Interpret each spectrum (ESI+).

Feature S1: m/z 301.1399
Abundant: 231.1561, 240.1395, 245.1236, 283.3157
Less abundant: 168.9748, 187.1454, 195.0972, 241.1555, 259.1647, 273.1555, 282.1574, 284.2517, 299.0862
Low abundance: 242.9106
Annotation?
The ion is C16H22NaO4+. Another ion of the same compound would help confirm this. RT = 6.2 min

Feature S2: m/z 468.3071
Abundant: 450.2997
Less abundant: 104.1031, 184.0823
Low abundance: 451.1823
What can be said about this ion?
The ion is C22H47NO7P+. RT = 6.2 min

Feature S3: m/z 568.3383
Abundant: 104.1067 [C5H14NO+], 184.0730 [C5H15NO4P+]
Less abundant: 508.2512, 509.2538, 550.3284 [C30H49NO6P+ (H2O lost)], 568.3387 [C30H51NO7P+ (precursor)]
Low abundance: 105.1099, 146.9816, 258.1099, 507.2487
Which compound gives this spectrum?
Tentatively the lipid LPC 22:6 (C30H50NO7P, [M+H]+). RT = 6.6 min

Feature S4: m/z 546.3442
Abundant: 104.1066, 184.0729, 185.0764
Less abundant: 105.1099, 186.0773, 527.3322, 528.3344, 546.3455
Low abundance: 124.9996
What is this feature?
Ion formula probably C28H51NO7P+. The selected precursor is its M+2 isotope peak. RT = 6.7 min

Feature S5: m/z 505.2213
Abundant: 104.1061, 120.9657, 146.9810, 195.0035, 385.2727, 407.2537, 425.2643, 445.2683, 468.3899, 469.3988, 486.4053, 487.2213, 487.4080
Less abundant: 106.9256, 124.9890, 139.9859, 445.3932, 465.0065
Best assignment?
Ion formula probably C25H38NaO7S+. RT = 6.7 min

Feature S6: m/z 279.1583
Abundant: 149.0230 [C8H5O3+ (C8H18O lost)]
Low abundance: 184.0741
Which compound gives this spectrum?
Likely formula C16H22O4 ([M+H]+, ion C16H23O4+). Class: Benzene and substituted derivatives. RT = 6.7 min.
Chance of each structure for C16H22O4 [M+H]+: Dibutyl phthalate, CCCCOC(=O)c1ccccc1C(=O)OCCCC: 0.27; Diisobutyl phthalate, CC(C)COC(=O)c1ccccc1C(=O)OCC(C)C: 0.08; Octyl hydrogen phthalate, CCCCCCCCOC(=O)c1ccccc1C(=O)O: 0.07; none of these: 0.58

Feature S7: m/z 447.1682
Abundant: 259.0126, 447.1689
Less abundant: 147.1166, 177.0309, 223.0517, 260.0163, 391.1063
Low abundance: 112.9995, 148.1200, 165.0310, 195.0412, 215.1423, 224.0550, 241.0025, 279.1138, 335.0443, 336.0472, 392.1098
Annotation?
Mass differences fit C4H8 to 391.1063. Low-mass fragments fit 147.1166 C11H15+. No formula scored well. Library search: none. RT = 6.7 min

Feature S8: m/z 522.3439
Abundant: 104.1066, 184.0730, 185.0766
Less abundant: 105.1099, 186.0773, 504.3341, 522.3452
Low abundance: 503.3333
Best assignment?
Tentatively the lipid LPC 18:2 (C26H50NO7P, [M+H]+). The selected precursor is its M+2 isotope peak. RT = 6.8 min

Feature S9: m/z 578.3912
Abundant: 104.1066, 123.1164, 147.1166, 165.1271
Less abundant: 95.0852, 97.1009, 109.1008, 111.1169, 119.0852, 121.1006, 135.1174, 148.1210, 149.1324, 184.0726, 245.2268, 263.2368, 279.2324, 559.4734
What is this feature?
Low-mass fragments fit 165.1271 C11H17O+, 149.1324 C11H17+, 147.1166 C11H15+, 123.1164 C9H15+, 121.1006 C9H13+, 119.0852 C9H11+, 111.1169 C8H15+, 109.1008 C8H13+, 104.1066 C5H14NO+, 97.1009 C7H13+, 95.0852 C7H11+. Commonly read as 104.1066 (choline), though other structures fit. No formula scored well. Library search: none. RT = 6.8 min

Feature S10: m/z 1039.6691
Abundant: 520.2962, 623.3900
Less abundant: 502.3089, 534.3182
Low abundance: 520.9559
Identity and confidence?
Ion formula probably C52H101N2O14P2+. A better scan would help confirm this. Much of the strong signal is not assigned to this ion. RT = 6.8 min

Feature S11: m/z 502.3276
Abundant: 502.3291 [C26H49NO6P+ (precursor)]
Less abundant: 124.9997 [C2H6O4P+], 163.0154 [C5H8O4P+], 443.2556 [C23H40O6P+ (C3H9N lost)]
Low abundance: 95.0852 [C7H11+], 109.1010, 123.1168, 166.0625 [C5H13NO3P+], 181.0260 [C5H10O5P+], 184.0732 [C5H15NO4P+], 263.2369 [C18H31O+], 307.2634, 361.2735 [C23H37O3+ (C3H12NO3P lost)], 444.2590
What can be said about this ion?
Ion formula probably C26H49NO6P+. RT = 6.8 min

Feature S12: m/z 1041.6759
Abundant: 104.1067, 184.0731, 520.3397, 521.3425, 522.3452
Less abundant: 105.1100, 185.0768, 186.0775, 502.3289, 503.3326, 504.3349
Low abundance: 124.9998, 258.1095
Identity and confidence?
Ion formula probably C52H101N2O14P2+. The selected precursor is its M+2 isotope peak. RT = 6.8 min

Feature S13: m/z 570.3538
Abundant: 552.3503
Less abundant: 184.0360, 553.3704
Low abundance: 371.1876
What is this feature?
The ion is C30H53NO7P+. A better scan would help confirm this. RT = 6.9 min

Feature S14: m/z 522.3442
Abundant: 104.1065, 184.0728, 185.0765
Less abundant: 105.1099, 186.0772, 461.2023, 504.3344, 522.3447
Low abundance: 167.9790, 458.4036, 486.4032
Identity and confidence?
Likely the lipid LPC 18:2 (C26H50NO7P, [M+H]+). The selected precursor is its M+2 isotope peak. RT = 6.9 min

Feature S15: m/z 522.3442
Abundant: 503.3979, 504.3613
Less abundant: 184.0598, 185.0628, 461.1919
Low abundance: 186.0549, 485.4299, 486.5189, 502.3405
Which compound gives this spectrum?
Ion formula probably C26H51NO7P+. The selected precursor is its M+2 isotope peak. RT = 6.9 min

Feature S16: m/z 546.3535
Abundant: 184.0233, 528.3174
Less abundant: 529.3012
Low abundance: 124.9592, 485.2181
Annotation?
The ion is C28H53NO7P+. A better scan would help confirm this. RT = 7.0 min

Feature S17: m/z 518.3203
Abundant: 146.9815 [C2H5NaO4P+], 313.2733 [C19H37O3+], 459.2477 [C21H41NaO7P+ (C3H9N lost)]
Less abundant: 518.3217 [C24H50NNaO7P+ (precursor)]
Low abundance: 104.1066, 335.2550
What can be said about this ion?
Tentatively the lipid LPC 16:0 (C24H50NO7P, [M+Na]+). RT = 7.2 min

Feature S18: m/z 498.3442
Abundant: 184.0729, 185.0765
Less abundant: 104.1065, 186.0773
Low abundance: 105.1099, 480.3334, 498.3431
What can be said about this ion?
Ion formula probably C24H51NO7P+. The selected precursor is its M+2 isotope peak. RT = 7.2 min

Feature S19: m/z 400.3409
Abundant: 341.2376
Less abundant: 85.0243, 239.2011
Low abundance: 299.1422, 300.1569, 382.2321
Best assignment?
The ion is C23H46NO4+. Much of the strong signal is not assigned to this ion. RT = 7.3 min

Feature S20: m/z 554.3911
Abundant: 103.0382 [C4H7O3+], 104.1069 [C5H14NO+], 133.0856, 255.2312 [C16H31O2+]
Less abundant: 98.0465, 177.1120, 216.9647, 238.1476, 240.0990 [C8H19NO5P+], 243.9739, 283.9912, 307.0119, 321.6635, 324.7111, 462.2867, 498.2304, 525.4032
What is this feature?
Ion formula probably C26H57N3O7P+. A better scan would help confirm this. RT = 7.3 min

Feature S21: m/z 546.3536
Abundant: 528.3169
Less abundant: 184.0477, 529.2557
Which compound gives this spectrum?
The ion is C28H53NO7P+. A better scan would help confirm this. RT = 7.3 min

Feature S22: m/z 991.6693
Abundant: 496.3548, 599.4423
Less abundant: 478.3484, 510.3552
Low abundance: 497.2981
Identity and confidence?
The ion is C48H101N2O14P2+. A better scan would help confirm this. RT = 7.4 min

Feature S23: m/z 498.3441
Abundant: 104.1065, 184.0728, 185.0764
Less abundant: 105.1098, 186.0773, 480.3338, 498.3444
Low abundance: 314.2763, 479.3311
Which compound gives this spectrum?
The ion is C24H51NO7P+. The selected precursor is its M+2 isotope peak. RT = 7.4 min

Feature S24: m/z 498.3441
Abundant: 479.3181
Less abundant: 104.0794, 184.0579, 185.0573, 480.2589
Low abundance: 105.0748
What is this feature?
Ion formula probably C24H51NO7P+. The selected precursor is its M+2 isotope peak. RT = 7.4 min

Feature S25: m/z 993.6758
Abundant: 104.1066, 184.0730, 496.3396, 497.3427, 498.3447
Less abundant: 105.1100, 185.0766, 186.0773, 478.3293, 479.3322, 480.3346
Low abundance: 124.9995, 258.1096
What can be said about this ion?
Ion formula probably C48H101N2O14P2+. The selected precursor is its M+2 isotope peak. RT = 7.5 min

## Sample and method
Organism or sample type: Homo sapiens
Acquired on: LTQ Velos ETD
Sample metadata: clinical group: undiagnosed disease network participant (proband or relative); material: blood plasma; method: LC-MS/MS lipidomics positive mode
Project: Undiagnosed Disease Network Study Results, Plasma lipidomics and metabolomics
